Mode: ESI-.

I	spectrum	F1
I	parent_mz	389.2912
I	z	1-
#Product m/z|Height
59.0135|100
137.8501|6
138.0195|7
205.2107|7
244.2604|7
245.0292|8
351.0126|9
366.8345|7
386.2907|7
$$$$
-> Ion formula probably C21H41O6-. Estimated probability 0.63. It comes off at 11.1 min. Collision energy 35.
Fragment ions: m/z 59.0135 C2H3O2-

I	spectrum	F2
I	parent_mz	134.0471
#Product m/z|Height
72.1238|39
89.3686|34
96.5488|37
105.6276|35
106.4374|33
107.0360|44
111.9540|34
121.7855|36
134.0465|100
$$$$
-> Ion formula C5H4N5-; adduct and structure open. A better scan would help confirm this. Some main peaks are unassigned, so the spectrum may be mixed. It comes off at 11.1 min. Collision energy 35.

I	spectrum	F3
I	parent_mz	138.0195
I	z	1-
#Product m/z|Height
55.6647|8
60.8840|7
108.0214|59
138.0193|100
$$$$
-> Ion formula C6H4NO3-; adduct and structure open. A better scan would help confirm this. It comes off at 11.1 min. Collision energy 35.

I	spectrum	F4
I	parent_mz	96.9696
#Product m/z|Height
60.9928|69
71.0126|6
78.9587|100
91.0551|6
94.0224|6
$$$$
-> CH2ClO3-; most likely CH3ClO3 as [M-H]-. No structure assigned. A better scan would help confirm this. Estimated probability 0.75. It comes off at 11.1 min. Collision energy 35.
Fragment ions: m/z 78.9587 CClO2- (H2O lost); m/z 60.9928 CHO3- (HCl lost)
Structure candidates, most likely first: 0.22 chloromethanetriol, OC(O)(O)Cl as [M-H]-; 0.06 Carbonic acid, O=C(O)O as [M+Cl]-; 0.72 none of these

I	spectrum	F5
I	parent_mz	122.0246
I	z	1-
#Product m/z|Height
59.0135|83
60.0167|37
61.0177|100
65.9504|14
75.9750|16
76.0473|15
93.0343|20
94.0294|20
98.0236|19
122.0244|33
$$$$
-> C6H4NO2-; most likely C6H5NO2 as [M-H]-. No structure assigned. It comes off at 11.1 min. Collision energy 35.

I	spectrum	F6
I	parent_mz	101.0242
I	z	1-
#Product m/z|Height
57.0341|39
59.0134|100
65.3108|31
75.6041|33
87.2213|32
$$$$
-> Ion formula probably C4H5O3-. Estimated probability 0.87. It comes off at 11.1 min. Collision energy 35.
Fragment ions: m/z 59.0134 C2H3O2- (C2H2O lost); m/z 57.0341 C3H5O- (CO2 lost)

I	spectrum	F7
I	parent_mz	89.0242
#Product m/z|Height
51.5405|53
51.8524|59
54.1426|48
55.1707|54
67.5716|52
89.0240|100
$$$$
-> Ion formula probably C3H5O3-. A better scan would help confirm this. Some main peaks are unassigned, so the spectrum may be mixed. It comes off at 11.1 min. Collision energy 35.

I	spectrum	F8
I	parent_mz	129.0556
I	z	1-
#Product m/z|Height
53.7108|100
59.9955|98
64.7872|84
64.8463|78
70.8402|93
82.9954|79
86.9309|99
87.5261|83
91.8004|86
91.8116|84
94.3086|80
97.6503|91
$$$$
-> Ion formula C6H9O3-; adduct and structure open. A better scan would help confirm this. Some main peaks are unassigned, so the spectrum may be mixed. It comes off at 11.1 min. Collision energy 35.

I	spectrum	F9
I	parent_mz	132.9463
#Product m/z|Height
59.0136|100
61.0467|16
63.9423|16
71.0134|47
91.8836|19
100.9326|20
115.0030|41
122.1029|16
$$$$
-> Not annotated. It comes off at 11.1 min. Collision energy 35.

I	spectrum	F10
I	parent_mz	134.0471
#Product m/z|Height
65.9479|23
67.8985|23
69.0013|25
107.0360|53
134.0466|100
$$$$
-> Ion formula C5H4N5-; adduct and structure open. A better scan would help confirm this. It comes off at 11.1 min. Collision energy 35.

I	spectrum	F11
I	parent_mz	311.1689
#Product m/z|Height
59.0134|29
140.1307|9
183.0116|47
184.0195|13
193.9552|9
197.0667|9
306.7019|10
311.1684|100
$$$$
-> C17H27O3S-; most likely C17H28O3S as [M-H]-. No structure assigned. Class: Benzene and substituted derivatives. A better scan would help confirm this. Estimated probability 0.89. It comes off at 11.1 min. Collision energy 35.
Fragment ions: m/z 311.1684 precursor; m/z 184.0195 C8H8O3S-•; m/z 183.0116 C8H7O3S- (C9H20 lost); m/z 59.0134 C2H3O2-
Structure candidates for C17H28O3S [M-H]-, most likely first: 0.05 4-undecan-3-ylbenzenesulfonic acid, CCCCCCCCC(CC)c1ccc(S(=O)(=O)O)cc1; 0.05 C11-LAS, CCCCCCC(CCCC)c1ccc(S(=O)(=O)O)cc1; 0.03 4-undecan-4-ylbenzenesulfonic acid, CCCCCCCC(CCC)c1ccc(S(=O)(=O)O)cc1 (in silico); 0.03 4-undecylbenzenesulfonic acid, CCCCCCCCCCCc1ccc(S(=O)(=O)O)cc1; 0.84 none of these

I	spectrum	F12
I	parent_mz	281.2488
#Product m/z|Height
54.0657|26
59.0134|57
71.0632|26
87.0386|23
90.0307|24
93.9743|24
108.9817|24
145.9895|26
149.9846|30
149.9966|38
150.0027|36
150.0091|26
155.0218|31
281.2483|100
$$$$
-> Ion formula probably C18H33O2-. A better scan would help confirm this. Some main peaks are unassigned, so the spectrum may be mixed. It comes off at 11.2 min. Collision energy 35.

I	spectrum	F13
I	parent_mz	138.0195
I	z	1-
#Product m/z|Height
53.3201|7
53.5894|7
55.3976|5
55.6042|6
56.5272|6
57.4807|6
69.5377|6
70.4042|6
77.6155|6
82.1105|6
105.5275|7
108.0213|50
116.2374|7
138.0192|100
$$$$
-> Ion formula C6H4NO3-; adduct and structure open. A better scan would help confirm this. It comes off at 11.2 min. Collision energy 35.

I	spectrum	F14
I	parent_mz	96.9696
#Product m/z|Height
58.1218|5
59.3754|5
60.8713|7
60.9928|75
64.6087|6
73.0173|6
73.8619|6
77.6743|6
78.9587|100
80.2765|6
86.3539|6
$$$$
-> Ion formula probably CH2ClO3-. A better scan would help confirm this. Estimated probability 0.86. It comes off at 11.2 min. Collision energy 35.
Fragment ions: m/z 78.9587 CClO2- (H2O lost); m/z 60.9928 CHO3- (HCl lost)
Structure candidates, most likely first: 0.21 chloromethanetriol, OC(O)(O)Cl as [M-H]-; 0.04 Carbonic acid, O=C(O)O as [M+Cl]-; 0.75 none of these

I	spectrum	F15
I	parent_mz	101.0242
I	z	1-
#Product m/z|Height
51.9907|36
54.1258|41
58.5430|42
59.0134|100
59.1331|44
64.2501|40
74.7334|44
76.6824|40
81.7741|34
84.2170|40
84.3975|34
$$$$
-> Ion formula C4H5O3-; adduct and structure open. A better scan would help confirm this. Some main peaks are unassigned, so the spectrum may be mixed. It comes off at 11.2 min. Collision energy 35.

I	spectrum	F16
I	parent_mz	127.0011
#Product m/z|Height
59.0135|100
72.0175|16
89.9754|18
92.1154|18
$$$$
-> Ion formula probably C3H4NaO4-. Another ion of the same compound would help confirm this. Estimated probability 0.51. It comes off at 11.2 min. Collision energy 35.
Fragment ions: m/z 59.0135 C2H3O2- (CHNaO2 lost)

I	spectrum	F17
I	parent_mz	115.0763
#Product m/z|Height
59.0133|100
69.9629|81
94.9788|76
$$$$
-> Ion formula probably C6H11O2-. A better scan would help confirm this. The spectrum may be mixed. It comes off at 11.2 min. Collision energy 35.

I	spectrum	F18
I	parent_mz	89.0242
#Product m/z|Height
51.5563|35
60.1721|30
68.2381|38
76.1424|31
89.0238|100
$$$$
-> Ion formula probably C3H5O3-. A better scan would help confirm this. Some main peaks are unassigned, so the spectrum may be mixed. It comes off at 11.2 min. Collision energy 35.

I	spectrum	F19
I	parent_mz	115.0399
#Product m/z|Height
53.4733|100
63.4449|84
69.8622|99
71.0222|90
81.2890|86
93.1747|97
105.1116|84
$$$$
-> Ion formula C5H7O3-; adduct and structure open. A better scan would help confirm this. Some main peaks are unassigned, so the spectrum may be mixed. The spectrum may be mixed. It comes off at 11.2 min. Collision energy 35.

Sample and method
Sample origin: Vibrio cholerae
Acquired on: Thermo Fusion Orbitrap
Sample metadata: method: hilic neg; material: bacterial cells; strain: N16961 background; sample source: Bacterial origin; factor: mutanat
Data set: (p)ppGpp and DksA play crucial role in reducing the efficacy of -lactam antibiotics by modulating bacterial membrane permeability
